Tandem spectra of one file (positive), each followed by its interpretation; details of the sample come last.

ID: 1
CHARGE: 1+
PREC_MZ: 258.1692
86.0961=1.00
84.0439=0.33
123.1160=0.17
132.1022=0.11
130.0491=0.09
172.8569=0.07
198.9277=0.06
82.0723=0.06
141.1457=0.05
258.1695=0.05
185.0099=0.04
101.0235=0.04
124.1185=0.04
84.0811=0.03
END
Best ion formula, uncertain: C13H24NO4+. A better scan would help confirm this. Eluted at 8.0 min.
Peak formulas, by exact mass: m/z 258.1695 C13H24NO4+ precursor; m/z 132.1022 C6H14NO2+ (C7H10O2 lost); m/z 130.0491 C5H8NO3+ (C8H16O lost); m/z 123.1160 C9H15+ (C4H9NO4 lost); m/z 86.0961 C5H12N+ (C8H12O4 lost); m/z 84.0439 C4H6NO+ (C9H18O3 lost)

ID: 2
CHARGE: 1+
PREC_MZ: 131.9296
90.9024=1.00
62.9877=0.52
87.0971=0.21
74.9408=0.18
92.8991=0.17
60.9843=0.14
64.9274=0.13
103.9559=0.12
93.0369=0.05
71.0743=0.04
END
Likely inorganic or metal-containing ion. Eluted at 7.8 min.

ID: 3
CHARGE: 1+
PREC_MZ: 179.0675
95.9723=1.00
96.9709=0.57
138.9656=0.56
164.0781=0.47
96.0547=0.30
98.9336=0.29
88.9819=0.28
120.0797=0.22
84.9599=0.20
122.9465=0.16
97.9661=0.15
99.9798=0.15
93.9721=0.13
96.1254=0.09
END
Not annotated. Eluted at 8.0 min.

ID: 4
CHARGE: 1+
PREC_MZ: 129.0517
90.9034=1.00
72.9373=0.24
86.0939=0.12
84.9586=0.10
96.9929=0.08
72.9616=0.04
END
Likely inorganic or metal-containing ion. A better scan would help confirm this. Eluted at 7.9 min.

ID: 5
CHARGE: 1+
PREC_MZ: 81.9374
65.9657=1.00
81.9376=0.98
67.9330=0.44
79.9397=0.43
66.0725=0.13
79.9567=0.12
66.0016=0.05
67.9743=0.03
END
Likely inorganic or metal-containing ion. Eluted at 7.8 min.

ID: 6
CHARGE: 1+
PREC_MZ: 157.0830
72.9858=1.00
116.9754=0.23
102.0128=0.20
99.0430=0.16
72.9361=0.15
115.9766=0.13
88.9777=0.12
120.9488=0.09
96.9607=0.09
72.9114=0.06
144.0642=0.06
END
Likely inorganic or metal-containing ion. Eluted at 8.0 min.

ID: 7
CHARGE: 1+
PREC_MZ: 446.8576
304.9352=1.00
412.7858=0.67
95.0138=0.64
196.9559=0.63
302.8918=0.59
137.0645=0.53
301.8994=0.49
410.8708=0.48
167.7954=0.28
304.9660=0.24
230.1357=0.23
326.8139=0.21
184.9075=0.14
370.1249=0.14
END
Likely inorganic or metal-containing ion. Eluted at 7.8 min.

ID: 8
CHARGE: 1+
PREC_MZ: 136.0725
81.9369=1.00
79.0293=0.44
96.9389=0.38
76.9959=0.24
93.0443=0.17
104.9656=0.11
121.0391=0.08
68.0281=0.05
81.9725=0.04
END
No confident match or formula. Eluted at 7.9 min.

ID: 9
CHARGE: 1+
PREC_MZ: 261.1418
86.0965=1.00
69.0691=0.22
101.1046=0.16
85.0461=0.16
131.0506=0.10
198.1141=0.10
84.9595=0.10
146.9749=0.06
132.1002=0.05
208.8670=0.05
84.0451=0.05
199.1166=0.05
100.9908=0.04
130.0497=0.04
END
Formula candidates: C15H21N2S+ (score 0.27, explains 34%). Eluted at 7.9 min.

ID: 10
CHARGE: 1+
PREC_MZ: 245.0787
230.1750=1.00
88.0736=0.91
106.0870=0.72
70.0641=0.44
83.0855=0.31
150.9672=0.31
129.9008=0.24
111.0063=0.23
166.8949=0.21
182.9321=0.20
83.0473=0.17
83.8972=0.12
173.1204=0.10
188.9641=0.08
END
No confident match or formula. Eluted at 8.0 min.

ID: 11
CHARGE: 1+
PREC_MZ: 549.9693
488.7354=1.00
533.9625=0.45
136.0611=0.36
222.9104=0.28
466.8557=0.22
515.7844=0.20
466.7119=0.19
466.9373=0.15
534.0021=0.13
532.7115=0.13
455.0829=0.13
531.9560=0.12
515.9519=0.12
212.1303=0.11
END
Likely inorganic or metal-containing ion. Eluted at 7.5 min.

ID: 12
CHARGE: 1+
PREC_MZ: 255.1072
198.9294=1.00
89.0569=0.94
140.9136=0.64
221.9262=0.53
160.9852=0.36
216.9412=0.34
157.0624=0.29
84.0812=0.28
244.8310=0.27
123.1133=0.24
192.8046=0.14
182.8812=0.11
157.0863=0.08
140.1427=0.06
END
Unknown. Eluted at 8.2 min.

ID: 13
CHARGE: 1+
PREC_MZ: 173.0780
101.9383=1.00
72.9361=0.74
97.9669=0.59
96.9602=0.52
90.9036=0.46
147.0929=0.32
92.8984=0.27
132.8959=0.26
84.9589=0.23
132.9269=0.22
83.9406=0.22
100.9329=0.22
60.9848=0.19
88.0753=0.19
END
Likely inorganic or metal-containing ion. A better scan would help confirm this. Eluted at 7.7 min.

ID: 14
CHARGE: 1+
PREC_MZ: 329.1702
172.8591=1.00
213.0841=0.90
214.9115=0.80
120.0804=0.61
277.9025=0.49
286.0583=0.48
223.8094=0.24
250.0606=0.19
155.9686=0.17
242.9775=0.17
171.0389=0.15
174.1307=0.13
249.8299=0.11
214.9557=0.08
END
Unassigned. Eluted at 7.9 min.

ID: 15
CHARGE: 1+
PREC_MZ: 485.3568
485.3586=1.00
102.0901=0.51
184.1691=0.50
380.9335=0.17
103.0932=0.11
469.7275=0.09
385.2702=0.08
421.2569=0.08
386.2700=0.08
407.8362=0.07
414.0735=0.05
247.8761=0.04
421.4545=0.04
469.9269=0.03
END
Best ion formula, uncertain: C26H49N2O6+. A better scan would help confirm this. Eluted at 8.1 min.

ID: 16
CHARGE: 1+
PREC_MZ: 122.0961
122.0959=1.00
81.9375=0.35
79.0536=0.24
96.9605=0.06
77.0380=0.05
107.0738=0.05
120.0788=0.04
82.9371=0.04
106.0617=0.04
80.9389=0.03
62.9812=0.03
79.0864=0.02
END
Ion C8H12N+, likely [M+H]+ of C8H11N; structure open. Eluted at 7.9 min.

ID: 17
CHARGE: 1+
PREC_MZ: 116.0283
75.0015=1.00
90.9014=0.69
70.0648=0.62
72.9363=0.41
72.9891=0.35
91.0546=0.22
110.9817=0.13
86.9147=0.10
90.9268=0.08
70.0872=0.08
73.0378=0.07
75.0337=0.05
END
Unassigned. Eluted at 7.5 min.

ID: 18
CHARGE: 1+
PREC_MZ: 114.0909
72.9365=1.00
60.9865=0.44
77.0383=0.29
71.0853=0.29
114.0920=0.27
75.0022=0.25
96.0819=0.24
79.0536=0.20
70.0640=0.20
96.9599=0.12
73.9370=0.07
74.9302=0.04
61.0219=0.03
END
Best ion formula, uncertain: C6H12NO+. Much of the strong signal is not assigned to this ion. Eluted at 8.0 min.

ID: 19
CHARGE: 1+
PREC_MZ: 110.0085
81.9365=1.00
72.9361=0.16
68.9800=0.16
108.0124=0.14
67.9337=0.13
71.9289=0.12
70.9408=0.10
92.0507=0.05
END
Likely inorganic or metal-containing ion. A better scan would help confirm this. Eluted at 7.7 min.

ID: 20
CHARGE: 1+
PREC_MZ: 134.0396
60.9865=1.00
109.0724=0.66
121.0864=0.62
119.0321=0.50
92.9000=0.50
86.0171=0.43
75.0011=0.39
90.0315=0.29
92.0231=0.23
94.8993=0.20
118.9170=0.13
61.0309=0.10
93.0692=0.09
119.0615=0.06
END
Unknown. Eluted at 7.8 min.

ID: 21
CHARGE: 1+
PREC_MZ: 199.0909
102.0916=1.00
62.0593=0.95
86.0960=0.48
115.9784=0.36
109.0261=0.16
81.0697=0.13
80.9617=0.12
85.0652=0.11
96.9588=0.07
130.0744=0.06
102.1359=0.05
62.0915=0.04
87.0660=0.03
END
Formula candidates: C9H15N2OS+ (score 0.11, explains 54%). Eluted at 7.7 min.

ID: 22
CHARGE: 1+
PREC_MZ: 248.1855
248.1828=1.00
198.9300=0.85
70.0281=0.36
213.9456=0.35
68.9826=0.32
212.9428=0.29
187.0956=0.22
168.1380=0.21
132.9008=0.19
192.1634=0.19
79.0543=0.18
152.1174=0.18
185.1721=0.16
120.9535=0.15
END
No confident match or formula. Eluted at 8.0 min.

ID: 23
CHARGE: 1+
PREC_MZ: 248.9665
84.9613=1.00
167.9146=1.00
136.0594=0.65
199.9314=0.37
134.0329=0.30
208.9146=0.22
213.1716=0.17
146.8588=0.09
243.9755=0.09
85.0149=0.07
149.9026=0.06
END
Likely inorganic or metal-containing ion. Eluted at 7.7 min.

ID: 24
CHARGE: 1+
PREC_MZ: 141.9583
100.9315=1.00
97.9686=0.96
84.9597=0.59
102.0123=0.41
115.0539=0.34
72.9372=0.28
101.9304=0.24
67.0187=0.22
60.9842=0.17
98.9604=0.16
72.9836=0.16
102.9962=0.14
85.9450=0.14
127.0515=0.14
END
Likely inorganic or metal-containing ion. A better scan would help confirm this. Eluted at 7.6 min.

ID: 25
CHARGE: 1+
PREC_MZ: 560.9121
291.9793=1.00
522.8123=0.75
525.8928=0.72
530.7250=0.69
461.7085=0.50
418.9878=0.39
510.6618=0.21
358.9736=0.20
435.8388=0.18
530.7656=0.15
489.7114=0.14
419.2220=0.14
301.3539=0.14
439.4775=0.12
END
Likely inorganic or metal-containing ion. Eluted at 7.6 min.

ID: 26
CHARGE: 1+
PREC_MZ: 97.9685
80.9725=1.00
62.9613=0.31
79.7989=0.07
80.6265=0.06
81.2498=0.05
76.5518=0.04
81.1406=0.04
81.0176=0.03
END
Likely inorganic or metal-containing ion. A better scan would help confirm this. Eluted at 7.6 min.

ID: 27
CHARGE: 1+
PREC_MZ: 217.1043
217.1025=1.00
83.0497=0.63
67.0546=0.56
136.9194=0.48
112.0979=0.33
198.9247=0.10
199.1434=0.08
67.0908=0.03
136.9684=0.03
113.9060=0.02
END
Unknown. Eluted at 7.9 min.

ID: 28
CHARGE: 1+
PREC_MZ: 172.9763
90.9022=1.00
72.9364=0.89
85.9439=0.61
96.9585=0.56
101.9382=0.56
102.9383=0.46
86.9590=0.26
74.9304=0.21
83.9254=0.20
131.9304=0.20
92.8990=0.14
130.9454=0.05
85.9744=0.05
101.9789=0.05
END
Likely inorganic or metal-containing ion. Eluted at 7.6 min.

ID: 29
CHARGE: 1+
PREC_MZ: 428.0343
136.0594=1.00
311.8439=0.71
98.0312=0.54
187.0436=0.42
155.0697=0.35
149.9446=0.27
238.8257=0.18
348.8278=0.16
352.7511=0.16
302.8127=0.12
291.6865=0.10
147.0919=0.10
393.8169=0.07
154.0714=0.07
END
Best ion formula, uncertain: C10H16N5O10P2+. A better scan would help confirm this. Much of the strong signal is not assigned to this ion. Eluted at 7.7 min.

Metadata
Organism: Homo sapiens
Mass spectrometer: 6540 Q-TOF LC/MS
Time: 16 h
Treatment: IL-12/IL-18 plus anti-CD3/CD28
Material: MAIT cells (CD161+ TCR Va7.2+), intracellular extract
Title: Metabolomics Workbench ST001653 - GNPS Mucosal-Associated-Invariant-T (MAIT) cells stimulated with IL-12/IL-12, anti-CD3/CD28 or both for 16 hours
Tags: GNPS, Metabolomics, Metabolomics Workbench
